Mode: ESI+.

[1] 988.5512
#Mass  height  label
127.0863  3  C6H11N2O+
136.0754  5  C8H10NO+
155.0812  10  C7H11N2O2+
183.1490  9  C10H19N2O+
211.1438  4  C11H19N2O2+
217.1334  7  C13H17N2O+
235.1438  3  C13H19N2O2+
245.1283  5  C14H17N2O2+
328.2228  8  C16H30N3O4+
337.2232  14  C17H29N4O3+
365.2182  12  C18H29N4O4+
482.2974  55
726.4189  29
988.5511  100  C51H74N9O11+ precursor
Call: C51H74N9O11+; most likely C51H73N9O11 as [M+H]+. No structure assigned. Retention time: 530 s.

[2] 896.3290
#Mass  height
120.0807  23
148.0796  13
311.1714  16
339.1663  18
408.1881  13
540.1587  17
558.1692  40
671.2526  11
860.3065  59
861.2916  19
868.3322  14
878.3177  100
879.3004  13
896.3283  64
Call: Neutral losses: H2O to 878.3177, CO to 868.3322, H2O + NH3 to 861.2916, 2 H2O to 860.3065. Low-mass fragments fit 120.0807 C8H10N+. Commonly read as 120.0807 (phenylalanine immonium), though other structures fit. Retention time: 527 s.

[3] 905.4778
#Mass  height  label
148.0767  5
148.0814  5
199.1076  16  C9H15N2O3+
217.1335  18  C13H17N2O+
227.1025  40  C10H15N2O4+
245.1283  9  C14H17N2O2+
265.1545  9  C14H21N2O3+
326.1711  28  C15H24N3O5+
471.2235  7
491.2502  55
570.2928  9  C29H40N5O7+
735.3716  100
740.3977  26
905.4774  86  C46H65N8O11+ precursor
Call: [M+H]+ of C46H64N8O11; a weak lead is CC(NC(=O)C(N)C(C)C)C(=O)N1CCCC1C(=O)NC(Cc1ccccc1)C(=O)N1CCCC1C(=O)NC(CCC(=O)O)C(=O)NC(C(=O)NC(Cc1ccccc1)C(=O)O)C(C)C or something close to it. Likely class: Carboxylic acids and derivatives. Retention time: 523 s.
Structure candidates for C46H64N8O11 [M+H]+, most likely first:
  CC(NC(=O)C(N)C(C)C)C(=O)N1CCCC1C(=O)NC(Cc1ccccc1)C(=O)N1CCCC1C(=O)NC(CCC(=O)O)C(=O)NC(C(=O)NC(Cc1ccccc1)C(=O)O)C(C)C (38%)
  not listed (62%)

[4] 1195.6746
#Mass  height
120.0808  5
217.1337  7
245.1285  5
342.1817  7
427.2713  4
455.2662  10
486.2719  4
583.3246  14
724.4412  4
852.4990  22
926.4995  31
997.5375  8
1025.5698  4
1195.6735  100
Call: Low-mass fragments fit 120.0808 C8H10N+. Commonly read as 120.0808 (phenylalanine immonium), though other structures fit. Retention time: 527 s.

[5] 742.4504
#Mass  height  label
86.0966  27  C5H12N+
127.0869  33  C6H11N2O+
155.0819  26  C7H11N2O2+
183.1496  57  C10H19N2O+
184.1529  17
211.1445  55  C11H19N2O2+
212.1481  19
231.1707  21  C11H23N2O3+
324.2289  17
441.3078  54
442.3110  71
513.2903  31
598.3788  19
626.3744  100
Call: Ion formula probably C38H60N7O8+. Retention time: 543 s.

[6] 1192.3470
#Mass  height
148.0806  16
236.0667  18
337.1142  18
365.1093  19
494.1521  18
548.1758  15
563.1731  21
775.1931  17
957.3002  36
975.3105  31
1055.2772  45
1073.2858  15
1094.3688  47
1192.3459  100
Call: Neutral losses: H3PO4 to 1094.3688. Retention time: 523 s.

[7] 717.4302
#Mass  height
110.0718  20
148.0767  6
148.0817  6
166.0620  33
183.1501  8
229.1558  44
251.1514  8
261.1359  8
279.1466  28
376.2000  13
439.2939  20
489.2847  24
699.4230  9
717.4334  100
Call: Not annotated. Retention time: 531 s.

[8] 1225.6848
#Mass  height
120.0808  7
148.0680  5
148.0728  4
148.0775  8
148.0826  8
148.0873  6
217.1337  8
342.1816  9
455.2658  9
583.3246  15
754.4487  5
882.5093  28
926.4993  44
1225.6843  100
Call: Low-mass fragments fit 120.0808 C8H10N+. Commonly read as 120.0808 (phenylalanine immonium), though other structures fit. Retention time: 529 s.

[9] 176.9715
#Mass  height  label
50.9994  7
64.9786  9
66.9942  1
78.9942  7
95.9970  3
97.0048  8  CH6O3P+ loss of HPO3
98.9841  56
116.9946  2
140.9499  2
148.0762  1
148.0813  2
148.0863  1
158.9605  100  CH5O5P2+ loss of H2O
176.9711  82  CH7O6P2+ precursor
Call: Tentatively Medronic acid, O=P(O)(O)CP(=O)(O)O (CH6O6P2, [M+H]+). Likely class: Organic phosphonic acids and derivatives. Retention time: 543 s.
Structure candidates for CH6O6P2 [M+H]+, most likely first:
  Medronic acid, O=P(O)(O)CP(=O)(O)O (65%)
  not listed (35%)

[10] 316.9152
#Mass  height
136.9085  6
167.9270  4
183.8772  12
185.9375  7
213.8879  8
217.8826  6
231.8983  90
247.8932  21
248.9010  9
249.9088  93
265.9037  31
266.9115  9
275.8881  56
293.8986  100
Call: Likely inorganic or metal-containing ion. Retention time: 544 s.

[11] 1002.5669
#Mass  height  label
127.0865  4  C6H11N2O+
136.0756  6  C8H10NO+
155.0815  6  C7H11N2O2+
213.1597  4  C11H21N2O2+
217.1336  8  C13H17N2O+
229.1547  33  C11H21N2O3+
245.1284  8  C14H17N2O2+
286.1761  12  C13H24N3O4+
383.2291  55
530.2976  4
620.3442  9
627.3502  48  C32H47N6O7+
790.4133  18
1002.5661  100  C52H76N9O11+ precursor
Call: Ion formula probably C52H76N9O11+. Retention time: 539 s.

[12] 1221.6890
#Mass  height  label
120.0806  4  C8H10N+
169.1335  5  C9H17N2O+
197.1284  5  C10H17N2O2+
217.1335  5  C13H17N2O+
296.1968  5  C15H26N3O3+
342.1814  5  C19H24N3O3+
427.2707  4  C24H35N4O3+
455.2655  8
472.2921  4
583.3244  17
827.4302  28
849.5240  4
977.5827  12
1221.6886  100  C60H93N12O15+ precursor
Call: Ion formula probably C60H93N12O15+. Retention time: 534 s.

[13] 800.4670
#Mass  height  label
110.0712  10  C5H8N3+
176.0819  6  C9H10N3O+
183.1492  12  C10H19N2O+
211.1440  9  C11H19N2O2+
221.1033  18  C10H13N4O2+
229.1547  32  C11H21N2O3+
249.0982  21  C11H13N4O3+
362.1824  34
439.2918  14
459.2350  9  C22H31N6O5+
544.3248  7  C27H42N7O5+
572.3193  31  C28H42N7O6+
572.3464  10
800.4670  100  C39H62N9O9+ precursor
Call: C39H62N9O9+; most likely C39H61N9O9 as [M+H]+. No structure assigned. Retention time: 526 s.

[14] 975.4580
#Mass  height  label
136.0757  7  C8H10NO+
195.0401  37  C8H7N2O4+
212.0666  36  C8H10N3O4+
229.0932  16  C8H13N4O4+
233.1285  30  C13H17N2O2+
261.1234  34  C14H17N2O3+
323.0988  15
340.1253  91
376.1870  76
459.1988  8
487.1937  100
489.2705  6
600.2779  90  C28H38N7O8+
860.3945  6
Call: Ion formula probably C47H63N10O13+. Retention time: 537 s.

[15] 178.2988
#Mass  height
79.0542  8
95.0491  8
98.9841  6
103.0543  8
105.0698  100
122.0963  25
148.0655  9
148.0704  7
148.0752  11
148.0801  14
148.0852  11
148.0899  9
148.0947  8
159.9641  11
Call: No annotation. Retention time: 542 s.

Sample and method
Organism or sample type: Escherichia coli
Instrument: Orbitrap Fusion Lumos
Preparation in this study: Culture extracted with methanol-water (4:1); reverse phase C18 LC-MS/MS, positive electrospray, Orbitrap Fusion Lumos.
Treatment: untreated
Material: bacterial culture
Bile acid set: conjugated (TG)
Method: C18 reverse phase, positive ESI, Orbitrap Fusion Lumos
Extract: methanol-water (4:1)
Strain: BL21(DE3)
Genotype: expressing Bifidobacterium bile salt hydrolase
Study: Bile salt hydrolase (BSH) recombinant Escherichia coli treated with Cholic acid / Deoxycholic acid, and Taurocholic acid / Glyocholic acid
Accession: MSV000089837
